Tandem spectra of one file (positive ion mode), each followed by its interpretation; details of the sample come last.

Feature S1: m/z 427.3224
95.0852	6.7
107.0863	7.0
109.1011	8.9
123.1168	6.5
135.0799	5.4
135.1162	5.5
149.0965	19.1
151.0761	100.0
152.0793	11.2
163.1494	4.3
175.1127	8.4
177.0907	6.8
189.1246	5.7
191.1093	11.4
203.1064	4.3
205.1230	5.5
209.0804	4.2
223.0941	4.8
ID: Composition C28H43O3+; not identified further. A better scan would help confirm this. Eluted at 7.2 min.
Peak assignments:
m/z 205.1230 C13H17O2+
m/z 203.1064 C13H15O2+
m/z 191.1093 C12H15O2+
m/z 177.0907 C11H13O2+
m/z 175.1127 C12H15O+
m/z 163.1494 C12H19+
m/z 151.0761 C9H11O2+
m/z 149.0965 C10H13O+
m/z 135.1162 C10H15+
m/z 135.0799 C9H11O+
m/z 123.1168 C9H15+
m/z 109.1011 C8H13+
m/z 107.0863 C8H11+
m/z 95.0852 C7H11+

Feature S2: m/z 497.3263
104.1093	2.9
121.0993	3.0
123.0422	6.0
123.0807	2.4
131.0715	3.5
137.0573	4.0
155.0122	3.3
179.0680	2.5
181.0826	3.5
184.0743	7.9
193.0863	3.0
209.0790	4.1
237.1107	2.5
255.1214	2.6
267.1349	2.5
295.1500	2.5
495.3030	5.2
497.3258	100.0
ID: Low-mass fragments fit 104.1093 C5H14NO+. Commonly read as 104.1093 (choline), though other structures fit. Eluted at 6.9 min.

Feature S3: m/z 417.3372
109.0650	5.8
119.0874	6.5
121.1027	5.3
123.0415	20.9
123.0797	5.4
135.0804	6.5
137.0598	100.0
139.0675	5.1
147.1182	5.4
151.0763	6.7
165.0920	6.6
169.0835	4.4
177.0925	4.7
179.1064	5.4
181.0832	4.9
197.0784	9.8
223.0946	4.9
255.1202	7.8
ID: Composition C27H45O3+; not identified further. A better scan would help confirm this. Eluted at 7.5 min.
Peak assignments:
m/z 179.1064 C11H15O2+
m/z 177.0925 C11H13O2+
m/z 165.0920 C10H13O2+
m/z 151.0763 C9H11O2+
m/z 147.1182 C11H15+
m/z 137.0598 C8H9O2+
m/z 135.0804 C9H11O+
m/z 123.0797 C8H11O+
m/z 121.1027 C9H13+
m/z 119.0874 C9H11+
m/z 109.0650 C7H9O+
Chance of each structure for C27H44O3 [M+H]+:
Secalciferol, C=C1CCC(O)CC1=CC=C1CCCC2(C)C1CCC2C(C)CCC(O)C(C)(C)O, p=10%
other, p=90%

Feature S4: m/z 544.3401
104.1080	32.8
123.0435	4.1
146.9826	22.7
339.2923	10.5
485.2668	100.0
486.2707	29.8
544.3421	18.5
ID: Ion C26H52NNaO7P+, likely [M+Na]+ of C26H52NO7P; structure open. Class: Glycerophospholipids. Eluted at 6.8 min.
Peak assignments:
m/z 544.3421 C26H52NNaO7P+ precursor
m/z 485.2668 C23H43NaO7P+ loss of C3H9N
m/z 146.9826 C2H5NaO4P+
m/z 104.1080 C5H14NO+

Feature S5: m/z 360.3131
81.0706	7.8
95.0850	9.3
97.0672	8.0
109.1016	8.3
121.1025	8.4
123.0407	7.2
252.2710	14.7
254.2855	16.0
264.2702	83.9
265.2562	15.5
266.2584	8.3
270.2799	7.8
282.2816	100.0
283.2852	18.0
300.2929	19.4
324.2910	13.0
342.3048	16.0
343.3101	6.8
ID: A weak lead: Cer 20:0;O3, C20H41NO4, [M+H]+. Eluted at 6.7 min.
Peak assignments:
m/z 342.3048 C20H40NO3+ loss of H2O
m/z 324.2910 C20H38NO2+ loss of 2 H2O
m/z 300.2929 C18H38NO2+ loss of C2H4O2
m/z 282.2816 C18H36NO+ loss of C2H6O3
m/z 270.2799 C17H36NO+ loss of C3H6O3
m/z 265.2562 C18H33O+ loss of C2H9NO3
m/z 264.2702 C18H34N+ loss of C2H8O4
m/z 254.2855 C17H36N+
m/z 252.2710 C17H34N+
m/z 121.1025 C9H13+
m/z 109.1016 C8H13+
m/z 95.0850 C7H11+
m/z 81.0706 C6H9+

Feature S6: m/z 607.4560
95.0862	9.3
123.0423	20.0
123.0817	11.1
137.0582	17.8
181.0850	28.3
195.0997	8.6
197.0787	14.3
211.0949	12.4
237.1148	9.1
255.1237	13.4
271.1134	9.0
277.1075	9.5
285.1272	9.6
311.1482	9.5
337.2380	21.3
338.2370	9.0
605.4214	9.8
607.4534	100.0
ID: Best ion formula, uncertain: C34H64NaO7+. A better scan would help confirm this. Eluted at 7.5 min.
Peak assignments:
m/z 607.4534 C34H64NaO7+ precursor
m/z 237.1148 C13H17O4+
m/z 197.0787 C8H14NaO4+
m/z 195.0997 C9H16NaO3+
m/z 137.0582 C6H10NaO2+
m/z 123.0817 C8H11O+
m/z 123.0423 C5H8NaO2+
m/z 95.0862 C7H11+

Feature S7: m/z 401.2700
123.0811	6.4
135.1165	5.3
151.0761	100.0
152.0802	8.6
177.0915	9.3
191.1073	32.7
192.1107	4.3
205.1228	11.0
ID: Tentatively 11'-carboxy-gamma-tocotrienol, CC(=CCCC1(C)CCc2cc(O)c(C)c(C)c2O1)CCC=C(C)CCC(=O)O (C25H36O4, [M+H]+). Class: Prenol lipids. Eluted at 7.1 min.
Peak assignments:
m/z 205.1228 C13H17O2+
m/z 191.1073 C12H15O2+
m/z 177.0915 C11H13O2+
m/z 151.0761 C9H11O2+
m/z 135.1165 C10H15+
m/z 123.0811 C8H11O+
Chance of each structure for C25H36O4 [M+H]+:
11'-carboxy-gamma-tocotrienol, CC(=CCCC1(C)CCc2cc(O)c(C)c(C)c2O1)CCC=C(C)CCC(=O)O, p=57%
other, p=43%

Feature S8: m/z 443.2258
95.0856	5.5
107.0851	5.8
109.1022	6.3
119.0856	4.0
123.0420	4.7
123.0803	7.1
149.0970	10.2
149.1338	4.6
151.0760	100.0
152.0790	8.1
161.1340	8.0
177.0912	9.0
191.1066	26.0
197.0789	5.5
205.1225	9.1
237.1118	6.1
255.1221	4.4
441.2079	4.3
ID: Candidate ion formulas, none certain: C17H35N2O11+ (score 0.08, explains 97%). Low-mass fragments fit 109.1022 C8H13+. Eluted at 7.7 min.

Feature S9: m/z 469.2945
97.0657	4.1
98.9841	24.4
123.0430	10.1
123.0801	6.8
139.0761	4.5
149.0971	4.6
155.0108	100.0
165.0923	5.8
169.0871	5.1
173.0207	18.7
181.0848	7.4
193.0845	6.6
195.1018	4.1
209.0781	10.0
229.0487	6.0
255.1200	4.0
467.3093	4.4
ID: Probably LPG O-16:1, C22H45O8P, as [M+H]+. A better scan would help confirm this. Eluted at 6.9 min.
Peak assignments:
m/z 195.1018 C11H15O3+
m/z 181.0848 C10H13O3+
m/z 173.0207 C3H10O6P+
m/z 169.0871 C9H13O3+
m/z 165.0923 C10H13O2+
m/z 155.0108 C3H8O5P+
m/z 149.0971 C10H13O+
m/z 139.0761 C8H11O2+
m/z 123.0801 C8H11O+
m/z 123.0430 C7H7O2+
m/z 98.9841 H4O4P+
m/z 97.0657 C6H9O+

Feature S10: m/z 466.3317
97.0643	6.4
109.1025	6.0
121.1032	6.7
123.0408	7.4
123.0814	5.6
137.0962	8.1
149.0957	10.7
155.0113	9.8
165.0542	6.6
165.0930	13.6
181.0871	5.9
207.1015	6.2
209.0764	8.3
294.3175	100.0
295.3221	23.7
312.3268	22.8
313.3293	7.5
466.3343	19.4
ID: A weak lead: LPE O-18:1, C23H48NO6P, [M+H]+. Eluted at 7.3 min.
Peak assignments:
m/z 466.3343 C23H49NO6P+ precursor
m/z 312.3268 C20H42NO+
m/z 294.3175 C20H40N+
m/z 207.1015 C12H15O3+
m/z 181.0871 C10H13O3+
m/z 165.0930 C10H13O2+
m/z 165.0542 C9H9O3+
m/z 155.0113 C3H8O5P+
m/z 149.0957 C10H13O+
m/z 137.0962 C9H13O+
m/z 123.0814 C8H11O+
m/z 121.1032 C9H13+
m/z 109.1025 C8H13+
m/z 97.0643 C6H9O+

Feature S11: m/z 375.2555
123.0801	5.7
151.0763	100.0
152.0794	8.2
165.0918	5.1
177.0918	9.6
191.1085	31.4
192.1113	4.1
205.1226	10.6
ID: Tentatively CC(=CCCC1(C)CCc2cc(O)c(C)c(C)c2O1)CCCC(C)C(=O)O (C23H34O4, [M+H]+). Eluted at 6.8 min.
Peak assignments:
m/z 205.1226 C13H17O2+
m/z 191.1085 C12H15O2+
m/z 177.0918 C11H13O2+
m/z 165.0918 C10H13O2+
m/z 151.0763 C9H11O2+
m/z 123.0801 C8H11O+
Chance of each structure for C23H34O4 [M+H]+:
CC(=CCCC1(C)CCc2cc(O)c(C)c(C)c2O1)CCCC(C)C(=O)O, p=59%
other, p=41%

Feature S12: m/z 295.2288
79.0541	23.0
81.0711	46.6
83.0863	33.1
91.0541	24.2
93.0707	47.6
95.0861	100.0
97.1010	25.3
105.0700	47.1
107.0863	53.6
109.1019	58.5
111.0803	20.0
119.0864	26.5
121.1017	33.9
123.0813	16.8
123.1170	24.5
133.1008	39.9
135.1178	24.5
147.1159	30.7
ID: Ion C18H31O3+, likely [M+H-H2O]+ of C18H32O4; structure open. A better scan would help confirm this. Eluted at 6.7 min.
Peak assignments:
m/z 147.1159 C11H15+
m/z 135.1178 C10H15+
m/z 133.1008 C10H13+
m/z 123.1170 C9H15+
m/z 123.0813 C8H11O+
m/z 121.1017 C9H13+
m/z 119.0864 C9H11+
m/z 111.0803 C7H11O+
m/z 109.1019 C8H13+
m/z 107.0863 C8H11+
m/z 105.0700 C8H9+
m/z 97.1010 C7H13+
m/z 95.0861 C7H11+
m/z 93.0707 C7H9+
m/z 91.0541 C7H7+
m/z 83.0863 C6H11+
m/z 81.0711 C6H9+
m/z 79.0541 C6H7+

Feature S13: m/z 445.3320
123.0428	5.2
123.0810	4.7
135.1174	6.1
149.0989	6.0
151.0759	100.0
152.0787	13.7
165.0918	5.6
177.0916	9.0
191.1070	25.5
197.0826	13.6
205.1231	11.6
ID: Ion C28H45O4+, likely [M+H]+ of C28H44O4; structure open. Class: Prenol lipids. Eluted at 7.2 min.
Peak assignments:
m/z 205.1231 C13H17O2+
m/z 197.0826 C10H13O4+
m/z 191.1070 C12H15O2+
m/z 177.0916 C11H13O2+
m/z 165.0918 C10H13O2+
m/z 151.0759 C9H11O2+
m/z 135.1174 C10H15+
m/z 123.0810 C8H11O+
m/z 123.0428 C7H7O2+

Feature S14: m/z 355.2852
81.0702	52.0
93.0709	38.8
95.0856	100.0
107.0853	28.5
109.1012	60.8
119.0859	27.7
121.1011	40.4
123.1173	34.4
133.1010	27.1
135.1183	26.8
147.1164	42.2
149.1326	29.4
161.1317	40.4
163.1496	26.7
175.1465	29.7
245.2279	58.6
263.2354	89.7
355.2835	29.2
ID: Ion C21H39O4+, likely [M+H]+ of C21H38O4; structure open. Eluted at 7.6 min.
Peak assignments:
m/z 355.2835 C21H39O4+ precursor
m/z 263.2354 C18H31O+ loss of C3H8O3
m/z 245.2279 C18H29+
m/z 163.1496 C12H19+
m/z 161.1317 C12H17+
m/z 149.1326 C11H17+
m/z 147.1164 C11H15+
m/z 135.1183 C10H15+
m/z 133.1010 C10H13+
m/z 123.1173 C9H15+
m/z 121.1011 C9H13+
m/z 119.0859 C9H11+
m/z 109.1012 C8H13+
m/z 107.0853 C8H11+
m/z 95.0856 C7H11+
m/z 93.0709 C7H9+
m/z 81.0702 C6H9+

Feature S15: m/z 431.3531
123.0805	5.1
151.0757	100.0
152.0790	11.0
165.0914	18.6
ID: Ion C28H47O3+, likely [M+H]+ of C28H46O3; structure open. Class: Prenol lipids. Eluted at 7.7 min.
Peak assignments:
m/z 165.0914 C10H13O2+
m/z 151.0757 C9H11O2+
m/z 123.0805 C8H11O+
Chance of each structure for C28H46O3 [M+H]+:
Cc1c(O)cc2c(c1C)OC(C)(C(=O)CCC(C)CCCC(C)CCCC(C)C)CC2 (in silico), p=8%
Cc1c(O)cc2c(c1C)OC(C)(CCCC(C)CCCC(C)CCCC(C)C)CC2=O, p=4%
other, p=88%

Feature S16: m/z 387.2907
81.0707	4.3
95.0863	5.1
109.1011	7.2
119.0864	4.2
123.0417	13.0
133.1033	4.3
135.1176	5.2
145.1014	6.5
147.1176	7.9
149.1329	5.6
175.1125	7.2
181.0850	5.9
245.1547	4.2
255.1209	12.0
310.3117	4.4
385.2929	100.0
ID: Best ion formula, uncertain: C23H40NaO3+. This ion alone may not settle the call. Some main peaks are unassigned, so the spectrum may be mixed. Eluted at 7.4 min.

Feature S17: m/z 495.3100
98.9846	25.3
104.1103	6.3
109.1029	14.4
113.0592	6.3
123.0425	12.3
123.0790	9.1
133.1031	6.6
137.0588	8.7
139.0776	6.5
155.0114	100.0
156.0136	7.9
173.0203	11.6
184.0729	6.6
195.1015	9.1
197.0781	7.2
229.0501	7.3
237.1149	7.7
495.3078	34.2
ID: A weak lead: LPG O-18:2, C24H47O8P, [M+H]+. Eluted at 7.1 min.
Peak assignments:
m/z 495.3078 C24H48O8P+ precursor
m/z 237.1149 C13H17O4+
m/z 195.1015 C11H15O3+
m/z 173.0203 C3H10O6P+
m/z 155.0114 C3H8O5P+
m/z 139.0776 C8H11O2+
m/z 137.0588 C8H9O2+
m/z 133.1031 C10H13+
m/z 113.0592 C6H9O2+
m/z 109.1029 C8H13+
m/z 98.9846 H4O4P+

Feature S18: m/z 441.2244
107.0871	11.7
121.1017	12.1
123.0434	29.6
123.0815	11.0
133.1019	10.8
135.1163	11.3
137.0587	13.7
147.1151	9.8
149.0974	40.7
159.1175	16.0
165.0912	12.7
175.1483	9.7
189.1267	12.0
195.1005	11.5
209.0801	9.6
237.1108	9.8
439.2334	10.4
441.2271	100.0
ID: Best ion formula, uncertain: C24H34NaO6+. A better scan would help confirm this. Eluted at 6.9 min.
Peak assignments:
m/z 441.2271 C24H34NaO6+ precursor
m/z 159.1175 C12H15+
m/z 149.0974 C10H13O+
m/z 133.1019 C10H13+
m/z 123.0815 C8H11O+
m/z 121.1017 C9H13+
m/z 107.0871 C8H11+

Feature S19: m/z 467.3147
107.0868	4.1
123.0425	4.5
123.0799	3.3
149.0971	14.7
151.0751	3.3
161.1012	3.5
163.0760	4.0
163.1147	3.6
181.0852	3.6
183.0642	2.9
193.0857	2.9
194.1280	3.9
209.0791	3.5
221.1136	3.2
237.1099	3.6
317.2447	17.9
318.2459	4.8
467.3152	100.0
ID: Ion C28H44NaO4+, likely [M+Na]+ of C28H44O4; structure open. Class: Prenol lipids. This ion alone may not settle the call. Eluted at 7.2 min.
Peak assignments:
m/z 467.3152 C28H44NaO4+ precursor
m/z 317.2447 C19H34NaO2+
m/z 237.1099 C11H18NaO4+
m/z 221.1136 C11H18NaO3+
m/z 209.0791 C9H14NaO4+
m/z 163.0760 C10H11O2+
m/z 149.0971 C10H13O+
m/z 123.0425 C5H8NaO2+
m/z 107.0868 C8H11+

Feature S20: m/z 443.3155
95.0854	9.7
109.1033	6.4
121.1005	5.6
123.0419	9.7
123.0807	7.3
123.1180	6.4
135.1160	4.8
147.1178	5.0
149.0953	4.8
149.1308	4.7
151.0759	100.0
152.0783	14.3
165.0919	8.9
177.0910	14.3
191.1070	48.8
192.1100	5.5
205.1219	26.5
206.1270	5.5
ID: [M+H]+ of C28H42O4; a weak lead is CC(=CCCC1(C)CCc2c(C)c(O)cc(C)c2O1)CCC=C(C)CCCC(C)C(=O)O or something close to it. Class: Prenol lipids. Eluted at 7.8 min.
Peak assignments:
m/z 205.1219 C13H17O2+
m/z 191.1070 C12H15O2+
m/z 177.0910 C11H13O2+
m/z 165.0919 C10H13O2+
m/z 151.0759 C9H11O2+
m/z 149.0953 C10H13O+
m/z 147.1178 C11H15+
m/z 135.1160 C10H15+
m/z 123.1180 C9H15+
m/z 123.0807 C8H11O+
m/z 121.1005 C9H13+
m/z 109.1033 C8H13+
m/z 95.0854 C7H11+
Chance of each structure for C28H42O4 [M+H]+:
CC(=CCCC1(C)CCc2c(C)c(O)cc(C)c2O1)CCC=C(C)CCCC(C)C(=O)O, p=8%
COc1cc(C)c2c(c1)CCC(C)(CCC=C(C)CCC=C(C)CCCC(C)C(=O)O)O2, p=8%
CC(=CCCC1(C)CCc2cc(O)c(C)c(C)c2O1)CCC=C(C)CCCC(C)C(=O)O (in silico), p=7%
COC(=O)C(C)CCCC(C)=CCCC(C)=CCCC1(C)CCc2cc(O)cc(C)c2O1, p=4%
other, p=73%

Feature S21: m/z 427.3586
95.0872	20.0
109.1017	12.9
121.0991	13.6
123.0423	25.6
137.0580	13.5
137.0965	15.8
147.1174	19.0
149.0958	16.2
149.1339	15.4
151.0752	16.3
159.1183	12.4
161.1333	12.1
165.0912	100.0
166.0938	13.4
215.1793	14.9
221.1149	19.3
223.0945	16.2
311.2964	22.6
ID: Best ion formula, uncertain: C29H47O2+. Eluted at 7.3 min.
Peak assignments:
m/z 311.2964 C20H39O2+
m/z 215.1793 C16H23+
m/z 165.0912 C10H13O2+
m/z 161.1333 C12H17+
m/z 159.1183 C12H15+
m/z 151.0752 C9H11O2+
m/z 149.1339 C11H17+
m/z 149.0958 C10H13O+
m/z 147.1174 C11H15+
m/z 137.0965 C9H13O+
m/z 109.1017 C8H13+
m/z 95.0872 C7H11+
Chance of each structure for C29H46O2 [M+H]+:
Cholesta-3,5-dien-3-ol acetate, CC(=O)OC1=CC2=CCC3C(CCC4(C)C(C(C)CCCC(C)C)CCC34)C2(C)CC1, p=10%
CC(C)=CCCC(C)=CCCC(C)CCCC1(C)CCc2c(C)c(O)c(C)c(C)c2O1, p=3%
other, p=87%

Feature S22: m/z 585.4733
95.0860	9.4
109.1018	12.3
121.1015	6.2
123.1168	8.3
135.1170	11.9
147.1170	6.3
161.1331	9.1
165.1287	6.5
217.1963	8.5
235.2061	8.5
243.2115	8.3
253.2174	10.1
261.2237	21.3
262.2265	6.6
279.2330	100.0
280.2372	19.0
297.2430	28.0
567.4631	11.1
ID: Best ion formula, uncertain: C34H65O7+. Eluted at 7.4 min.
Peak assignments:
m/z 567.4631 C34H63O6+ loss of H2O
m/z 297.2430 C18H33O3+
m/z 279.2330 C18H31O2+
m/z 261.2237 C18H29O+
m/z 253.2174 C16H29O2+
m/z 243.2115 C18H27+
m/z 235.2061 C16H27O+
m/z 217.1963 C16H25+
m/z 165.1287 C11H17O+
m/z 161.1331 C12H17+
m/z 147.1170 C11H15+
m/z 135.1170 C10H15+
m/z 123.1168 C9H15+
m/z 121.1015 C9H13+
m/z 109.1018 C8H13+
m/z 95.0860 C7H11+

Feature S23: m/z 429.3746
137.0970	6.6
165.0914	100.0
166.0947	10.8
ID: Ion C29H49O2+, likely [M+H]+ of C29H48O2; structure open. Class: Prenol lipids. Eluted at 7.4 min.
Peak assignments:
m/z 165.0914 C10H13O2+
m/z 137.0970 C9H13O+
Chance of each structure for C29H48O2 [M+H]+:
Cc1c(C)c2c(c(C)c1O)CCC(C)(C=CCC(C)CCCC(C)CCCC(C)C)O2, p=19%
Cc1c(C)c2c(c(C)c1O)CCC(C)(CCCC(C)CCCC(C)CCC1CC1C)O2, p=5%
C=C(C)C(CCC(C)CCCC(C)C)CCC1(C)CCc2c(C)c(O)c(C)c(C)c2O1, p=4%
CCCCCCCCCCCCCC=CCC1(C)CCc2c(C)c(O)c(C)c(C)c2O1, p=3%
other, p=69%

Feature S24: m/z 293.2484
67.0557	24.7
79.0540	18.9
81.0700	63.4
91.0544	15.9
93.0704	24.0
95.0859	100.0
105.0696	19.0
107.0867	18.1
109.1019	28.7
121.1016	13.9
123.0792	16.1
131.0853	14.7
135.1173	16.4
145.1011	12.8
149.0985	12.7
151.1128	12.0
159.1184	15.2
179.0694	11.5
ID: A weak lead: FA 18:3 methyl ester, C19H32O2, [M+H]+. Eluted at 7.5 min.
Peak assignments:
m/z 159.1184 C12H15+
m/z 151.1128 C10H15O+
m/z 149.0985 C10H13O+
m/z 145.1011 C11H13+
m/z 135.1173 C10H15+
m/z 131.0853 C10H11+
m/z 123.0792 C8H11O+
m/z 121.1016 C9H13+
m/z 109.1019 C8H13+
m/z 107.0867 C8H11+
m/z 105.0696 C8H9+
m/z 95.0859 C7H11+
m/z 93.0704 C7H9+
m/z 91.0544 C7H7+
m/z 81.0700 C6H9+
m/z 79.0540 C6H7+
m/z 67.0557 C5H7+

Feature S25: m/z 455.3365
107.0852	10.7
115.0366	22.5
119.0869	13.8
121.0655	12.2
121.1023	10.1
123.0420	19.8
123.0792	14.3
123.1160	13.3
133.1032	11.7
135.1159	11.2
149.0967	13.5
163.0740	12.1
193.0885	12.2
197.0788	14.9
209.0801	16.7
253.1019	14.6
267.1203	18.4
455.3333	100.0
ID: Best ion formula, uncertain: C24H48NaO6+. A better scan would help confirm this. Eluted at 7.3 min.
Peak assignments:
m/z 455.3333 C24H48NaO6+ precursor
m/z 197.0788 C8H14NaO4+
m/z 149.0967 C10H13O+
m/z 133.1032 C10H13+
m/z 123.0420 C5H8NaO2+
m/z 121.1023 C9H13+
m/z 121.0655 C8H9O+
m/z 119.0869 C9H11+
m/z 115.0366 C3H8NaO3+

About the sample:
Sample origin: Mus musculus
Mass spectrometer: maXis
Study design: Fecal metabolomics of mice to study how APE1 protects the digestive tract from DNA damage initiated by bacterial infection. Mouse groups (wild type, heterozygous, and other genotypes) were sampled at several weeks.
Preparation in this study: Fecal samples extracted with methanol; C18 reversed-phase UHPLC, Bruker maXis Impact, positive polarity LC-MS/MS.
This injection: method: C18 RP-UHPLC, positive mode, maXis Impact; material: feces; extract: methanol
Data set: SEED Mouse Fecal
Keywords: mouse, fecal, SEED
MassIVE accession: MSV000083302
